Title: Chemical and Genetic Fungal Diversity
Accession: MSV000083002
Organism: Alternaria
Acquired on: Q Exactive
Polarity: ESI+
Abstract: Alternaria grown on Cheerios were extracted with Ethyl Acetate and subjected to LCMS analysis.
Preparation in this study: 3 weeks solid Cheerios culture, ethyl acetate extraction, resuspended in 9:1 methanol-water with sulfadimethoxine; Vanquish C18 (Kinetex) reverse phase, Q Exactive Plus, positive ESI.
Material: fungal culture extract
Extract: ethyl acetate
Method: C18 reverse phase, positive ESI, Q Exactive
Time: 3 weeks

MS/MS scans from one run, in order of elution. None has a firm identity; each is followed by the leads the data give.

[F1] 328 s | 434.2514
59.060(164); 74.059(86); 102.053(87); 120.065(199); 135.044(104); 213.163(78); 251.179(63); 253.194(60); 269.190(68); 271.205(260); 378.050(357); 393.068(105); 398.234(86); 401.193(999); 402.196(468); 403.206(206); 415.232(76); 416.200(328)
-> Tentative composition C24H36NO6+. A better scan would help confirm this. Some main peaks are unassigned, so the spectrum may be mixed.

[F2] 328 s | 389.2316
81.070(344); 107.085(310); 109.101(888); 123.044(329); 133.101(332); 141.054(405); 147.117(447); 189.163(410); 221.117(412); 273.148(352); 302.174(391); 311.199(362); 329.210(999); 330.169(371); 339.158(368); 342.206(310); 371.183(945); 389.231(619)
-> Likely formula C23H32O5 ([M+H]+, ion C23H33O5+).
Assigned peaks: 81.070 C6H9+; 107.085 C8H11+; 109.101 C8H13+; 123.044 C7H7O2+; 141.054 C7H9O3+; 147.117 C11H15+; 189.163 C14H21+; 221.117 C13H17O3+; 273.148 C17H21O3+; 311.199 C21H27O2+ (C2H6O3 lost); 329.210 C21H29O3+ (C2H4O2 lost); 389.231 C23H33O5+ (precursor)

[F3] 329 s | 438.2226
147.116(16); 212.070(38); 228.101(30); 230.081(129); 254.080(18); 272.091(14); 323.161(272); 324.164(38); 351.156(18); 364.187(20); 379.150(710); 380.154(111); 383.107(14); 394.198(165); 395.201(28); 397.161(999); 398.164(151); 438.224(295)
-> Tentative composition C24H33NNaO5+. A better scan would help confirm this.
Assigned peaks: 230.081 C13H12NO3+; 323.161 C19H24NaO3+; 379.150 C21H24NaO5+ (C3H9N lost); 394.198 C22H29NNaO4+ (C2H4O lost); 438.224 C24H33NNaO5+ (precursor)

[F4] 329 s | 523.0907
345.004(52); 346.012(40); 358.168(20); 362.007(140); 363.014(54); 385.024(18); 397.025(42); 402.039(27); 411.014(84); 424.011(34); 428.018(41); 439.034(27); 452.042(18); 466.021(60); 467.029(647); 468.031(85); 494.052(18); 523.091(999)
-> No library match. Formula candidates: C24H19N4O8S+ (score 0.09, explains 88%). Precursor loses C4H8 to 467.029.

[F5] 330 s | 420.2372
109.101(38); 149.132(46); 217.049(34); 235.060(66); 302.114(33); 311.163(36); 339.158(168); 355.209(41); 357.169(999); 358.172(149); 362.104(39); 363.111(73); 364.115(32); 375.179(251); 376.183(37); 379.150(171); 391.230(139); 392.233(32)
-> Likely formula C23H30O6 ([M+NH4]+, ion C23H34NO6+).
Assigned peaks: 149.132 C11H17+; 235.060 C12H11O5+; 339.158 C21H23O4+ (C2H11NO2 lost); 357.169 C21H25O5+ (C2H9NO lost); 375.179 C21H27O6+ (C2H7N lost)

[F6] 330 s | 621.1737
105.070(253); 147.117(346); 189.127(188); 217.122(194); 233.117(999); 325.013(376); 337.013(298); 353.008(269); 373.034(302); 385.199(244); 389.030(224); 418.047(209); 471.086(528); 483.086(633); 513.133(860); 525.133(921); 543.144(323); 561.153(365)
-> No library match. Formula candidates: C22H34N2NaO17+ (score 0.12, explains 96%). Precursor loses C2H4O2 to 561.153. By mass alone: 147.117 C11H15+, 105.070 C8H9+.

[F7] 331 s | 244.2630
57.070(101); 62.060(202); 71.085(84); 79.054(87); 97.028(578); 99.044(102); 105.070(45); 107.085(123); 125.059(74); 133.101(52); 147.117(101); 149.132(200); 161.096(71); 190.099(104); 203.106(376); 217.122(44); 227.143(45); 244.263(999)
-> The ion is C15H34NO+. Some main peaks are unassigned, so the spectrum may be mixed.

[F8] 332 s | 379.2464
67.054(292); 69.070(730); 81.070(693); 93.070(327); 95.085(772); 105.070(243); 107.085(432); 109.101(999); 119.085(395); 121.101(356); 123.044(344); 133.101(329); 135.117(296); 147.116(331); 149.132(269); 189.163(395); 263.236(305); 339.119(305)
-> Likely formula C22H34O5 ([M+H]+, ion C22H35O5+).
Assigned peaks: 67.054 C5H7+; 69.070 C5H9+; 81.070 C6H9+; 93.070 C7H9+; 95.085 C7H11+; 105.070 C8H9+; 107.085 C8H11+; 109.101 C8H13+; 119.085 C9H11+; 121.101 C9H13+; 123.044 C7H7O2+; 135.117 C10H15+; 147.116 C11H15+; 149.132 C11H17+; 189.163 C14H21+; 263.236 C18H31O+

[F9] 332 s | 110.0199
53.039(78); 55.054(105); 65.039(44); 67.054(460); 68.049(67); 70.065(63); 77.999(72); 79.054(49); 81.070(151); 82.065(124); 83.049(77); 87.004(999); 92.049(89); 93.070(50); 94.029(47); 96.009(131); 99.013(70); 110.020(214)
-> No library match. Formula: undetermined.

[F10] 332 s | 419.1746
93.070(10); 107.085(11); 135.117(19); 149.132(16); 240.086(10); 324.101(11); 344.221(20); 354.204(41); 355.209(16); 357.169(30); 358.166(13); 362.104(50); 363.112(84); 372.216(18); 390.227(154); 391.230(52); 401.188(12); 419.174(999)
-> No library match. Formula: undetermined. Precursor loses C4H8 to 363.112. By mass alone: 149.132 C11H17+, 135.117 C10H15+, 107.085 C8H11+, 93.070 C7H9+.

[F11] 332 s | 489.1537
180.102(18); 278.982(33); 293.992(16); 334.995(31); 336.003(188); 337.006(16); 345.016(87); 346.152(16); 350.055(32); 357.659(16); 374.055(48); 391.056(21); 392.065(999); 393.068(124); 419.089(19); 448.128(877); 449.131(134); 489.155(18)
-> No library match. Formula: undetermined.

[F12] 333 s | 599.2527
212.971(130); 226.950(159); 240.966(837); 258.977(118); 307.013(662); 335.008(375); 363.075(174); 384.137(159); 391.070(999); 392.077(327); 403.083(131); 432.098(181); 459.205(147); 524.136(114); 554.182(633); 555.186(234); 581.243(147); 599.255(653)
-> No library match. Formula candidates: C30H39N4O7S+ (score 0.08, explains 88%). Precursor loses H2O to 581.243.

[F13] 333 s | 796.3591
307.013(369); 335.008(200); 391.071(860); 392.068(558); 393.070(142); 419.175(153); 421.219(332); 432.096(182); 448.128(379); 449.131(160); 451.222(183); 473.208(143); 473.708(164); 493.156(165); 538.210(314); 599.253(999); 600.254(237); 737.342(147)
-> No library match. Formula: undetermined.

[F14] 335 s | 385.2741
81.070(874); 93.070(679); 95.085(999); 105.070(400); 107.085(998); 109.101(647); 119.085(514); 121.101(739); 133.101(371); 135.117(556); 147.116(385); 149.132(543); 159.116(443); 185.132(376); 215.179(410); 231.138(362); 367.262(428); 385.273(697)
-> Tentative composition C25H37O3+. A better scan would help confirm this.
Assigned peaks: 81.070 C6H9+; 93.070 C7H9+; 95.085 C7H11+; 105.070 C8H9+; 107.085 C8H11+; 109.101 C8H13+; 119.085 C9H11+; 121.101 C9H13+; 135.117 C10H15+; 147.116 C11H15+; 149.132 C11H17+; 159.116 C12H15+; 185.132 C14H17+; 215.179 C16H23+; 231.138 C15H19O2+; 367.262 C25H35O2+ (H2O lost); 385.273 C25H37O3+ (precursor)

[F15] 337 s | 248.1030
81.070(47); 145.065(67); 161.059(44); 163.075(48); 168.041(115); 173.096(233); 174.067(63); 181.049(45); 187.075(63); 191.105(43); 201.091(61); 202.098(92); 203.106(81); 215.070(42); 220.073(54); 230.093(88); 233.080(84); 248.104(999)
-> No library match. Formula: undetermined. Precursor loses H2O to 230.093, C2H4 to 220.073, CH2O2 to 202.098. By mass alone: 81.070 C6H9+.

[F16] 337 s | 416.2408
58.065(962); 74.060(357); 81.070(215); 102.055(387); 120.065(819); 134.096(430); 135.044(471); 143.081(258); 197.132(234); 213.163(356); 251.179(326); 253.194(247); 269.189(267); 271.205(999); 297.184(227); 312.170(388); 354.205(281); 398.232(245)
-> Tentative composition C24H34NO5+. A better scan would help confirm this.
Assigned peaks: 58.065 C3H8N+; 74.060 C3H8NO+; 81.070 C6H9+; 102.055 C4H8NO2+; 120.065 C4H10NO3+; 134.096 C9H12N+; 135.044 C8H7O2+; 197.132 C15H17+; 213.163 C16H21+; 251.179 C19H23+; 253.194 C19H25+; 269.189 C19H25O+; 271.205 C19H27O+; 297.184 C20H25O2+; 354.205 C22H28NO3+ (C2H6O2 lost); 398.232 C24H32NO4+ (H2O lost)

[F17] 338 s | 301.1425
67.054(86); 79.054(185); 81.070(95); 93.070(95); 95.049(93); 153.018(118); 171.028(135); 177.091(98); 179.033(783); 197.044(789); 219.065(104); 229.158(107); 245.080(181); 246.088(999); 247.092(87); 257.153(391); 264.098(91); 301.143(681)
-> Tentative composition C18H21O4+.
Assigned peaks: 67.054 C5H7+; 79.054 C6H7+; 81.070 C6H9+; 93.070 C7H9+; 95.049 C6H7O+; 153.018 C7H5O4+; 177.091 C11H13O2+; 179.033 C9H7O4+; 219.065 C12H11O4+ (C6H10 lost); 229.158 C16H21O+ (C2O3 lost); 245.080 C14H13O4+ (C4H8 lost); 246.088 C14H14O4+•; 257.153 C17H21O2+ (CO2 lost); 301.143 C18H21O4+ (precursor)

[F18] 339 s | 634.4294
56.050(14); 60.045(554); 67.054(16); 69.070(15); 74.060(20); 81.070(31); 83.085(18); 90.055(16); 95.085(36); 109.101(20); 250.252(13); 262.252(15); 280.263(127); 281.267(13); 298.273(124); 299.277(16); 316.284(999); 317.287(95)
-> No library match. Formula candidates: C36H60NO8+ (score 0.79, explains 88%). Under C36H60NO8+: assigned ions: 316.284 C18H38NO3+, 298.273 C18H36NO2+, 280.263 C18H34NO+, 60.045 C2H6NO+.

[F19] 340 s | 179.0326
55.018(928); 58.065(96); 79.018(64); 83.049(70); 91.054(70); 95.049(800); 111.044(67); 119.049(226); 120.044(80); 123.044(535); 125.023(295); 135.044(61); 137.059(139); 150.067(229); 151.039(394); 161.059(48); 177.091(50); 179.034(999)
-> Likely formula C9H6O4 ([M+H]+, ion C9H7O4+).
Assigned peaks: 55.018 C3H3O+; 79.018 C5H3O+; 91.054 C7H7+ (C2O4 lost); 95.049 C6H7O+ (C3O3 lost); 123.044 C7H7O2+ (C2O2 lost); 125.023 C6H5O3+ (C3H2O lost); 135.044 C8H7O2+ (CO2 lost); 151.039 C8H7O3+ (CO lost); 179.034 C9H7O4+ (precursor)

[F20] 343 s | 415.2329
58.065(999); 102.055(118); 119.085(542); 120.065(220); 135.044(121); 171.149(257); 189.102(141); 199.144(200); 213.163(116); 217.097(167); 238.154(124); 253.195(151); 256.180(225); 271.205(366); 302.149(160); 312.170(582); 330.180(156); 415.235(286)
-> [M+H]+ of C22H30N4O4; a weak lead is Tentoxin, CC(C)CC1NC(=O)C(C)N(C)C(=O)CNC(=O)C(=Cc2ccccc2)N(C)C1=O or something close to it. A better scan would help confirm this.
Assigned peaks: 58.065 C3H8N+; 102.055 C4H8NO2+; 119.085 C9H11+; 120.065 C4H10NO3+; 135.044 C8H7O2+; 171.149 C9H19N2O+; 189.102 C11H13N2O+; 199.144 C10H19N2O2+; 213.163 C16H21+; 217.097 C12H13N2O2+; 238.154 C12H20N3O2+; 253.195 C19H25+; 256.180 C16H22N3+; 271.205 C19H27O+; 302.149 C16H20N3O3+; 312.170 C18H22N3O2+; 330.180 C18H24N3O3+ (C4H7NO lost); 415.235 C22H31N4O4+ (precursor)
Ranked candidates for C22H30N4O4 [M+H]+: Tentoxin, CC(C)CC1NC(=O)C(C)N(C)C(=O)CNC(=O)C(=Cc2ccccc2)N(C)C1=O, p=0.67; CC(C)CC1NC(=O)C(=Cc2ccccc2)N(C)C(=O)CNC(=O)C(C)N(C)C1=O, p=0.03; CC(C)CC1NC(=O)CNC(=O)C(=Cc2ccccc2)N(C)C(=O)C(C)N(C)C1=O, p=0.03; none of these, p=0.27

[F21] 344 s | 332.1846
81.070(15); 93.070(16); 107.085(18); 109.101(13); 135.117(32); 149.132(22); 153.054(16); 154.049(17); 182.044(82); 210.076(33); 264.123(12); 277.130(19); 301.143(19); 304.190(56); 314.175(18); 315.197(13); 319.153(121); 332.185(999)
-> The ion is C19H26NO4+. A better scan would help confirm this.
Assigned peaks: 81.070 C6H9+; 93.070 C7H9+; 107.085 C8H11+; 109.101 C8H13+; 135.117 C10H15+; 149.132 C11H17+; 153.054 C8H9O3+; 154.049 C7H8NO3+; 182.044 C8H8NO4+; 210.076 C10H12NO4+; 264.123 C14H18NO4+ (C5H8 lost); 277.130 C15H19NO4+•; 301.143 C18H21O4+ (CH5N lost); 304.190 C18H26NO3+ (CO lost); 314.175 C19H24NO3+ (H2O lost); 332.185 C19H26NO4+ (precursor)

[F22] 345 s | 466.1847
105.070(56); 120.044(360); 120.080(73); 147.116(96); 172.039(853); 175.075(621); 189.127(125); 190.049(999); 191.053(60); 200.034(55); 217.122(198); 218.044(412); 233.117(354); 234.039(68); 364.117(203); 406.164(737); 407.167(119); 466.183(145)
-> Likely formula C26H27NO7 ([M+H]+, ion C26H28NO7+).
Assigned peaks: 105.070 C8H9+; 120.044 C7H6NO+; 120.080 C8H10N+; 147.116 C11H15+; 172.039 C10H6NO2+; 175.075 C11H11O2+; 189.127 C13H17O+; 190.049 C10H8NO3+; 200.034 C11H6NO3+; 217.122 C14H17O2+; 218.044 C11H8NO4+; 233.117 C14H17O3+; 234.039 C11H8NO5+; 364.117 C21H18NO5+; 406.164 C24H24NO5+ (C2H4O2 lost); 466.183 C26H28NO7+ (precursor)

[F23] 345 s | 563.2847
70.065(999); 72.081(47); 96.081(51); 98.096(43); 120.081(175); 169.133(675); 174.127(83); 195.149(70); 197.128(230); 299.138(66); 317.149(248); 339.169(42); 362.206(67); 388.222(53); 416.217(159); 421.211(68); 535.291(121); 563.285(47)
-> Tentative composition C31H39N4O6+. Another ion of the same compound would help confirm this.
Assigned peaks: 70.065 C4H8N+; 72.081 C4H10N+; 96.081 C6H10N+; 98.096 C6H12N+; 120.081 C8H10N+; 169.133 C9H17N2O+; 174.127 C12H16N+; 195.149 C11H19N2O+; 197.128 C10H17N2O2+; 299.138 C17H19N2O3+; 317.149 C17H21N2O4+; 339.169 C20H23N2O3+; 362.206 C19H28N3O4+; 388.222 C21H30N3O4+; 416.217 C22H30N3O5+; 421.211 C25H29N2O4+; 535.291 C30H39N4O5+ (CO lost); 563.285 C31H39N4O6+ (precursor)

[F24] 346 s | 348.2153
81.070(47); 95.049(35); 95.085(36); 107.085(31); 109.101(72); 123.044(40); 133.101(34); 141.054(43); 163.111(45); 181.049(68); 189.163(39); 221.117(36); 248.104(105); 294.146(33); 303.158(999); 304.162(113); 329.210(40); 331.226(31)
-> Tentative composition C20H30NO4+.
Assigned peaks: 81.070 C6H9+; 109.101 C8H13+; 123.044 C7H7O2+; 141.054 C7H9O3+; 163.111 C11H15O+; 181.049 C9H9O4+; 248.104 C14H16O4+•; 303.158 C18H23O4+ (C2H7N lost)

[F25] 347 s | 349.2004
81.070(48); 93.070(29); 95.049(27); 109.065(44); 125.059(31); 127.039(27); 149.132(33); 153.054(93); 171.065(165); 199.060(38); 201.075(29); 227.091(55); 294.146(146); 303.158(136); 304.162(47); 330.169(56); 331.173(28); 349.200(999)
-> Likely formula C20H28O5 ([M+H]+, ion C20H29O5+).
Assigned peaks: 81.070 C6H9+; 93.070 C7H9+; 95.049 C6H7O+; 109.065 C7H9O+; 125.059 C7H9O2+; 127.039 C6H7O3+; 149.132 C11H17+; 153.054 C8H9O3+; 171.065 C8H11O4+; 199.060 C9H11O5+; 201.075 C9H13O5+; 227.091 C11H15O5+; 294.146 C16H22O5+•; 303.158 C18H23O4+ (C2H6O lost); 349.200 C20H29O5+ (precursor)
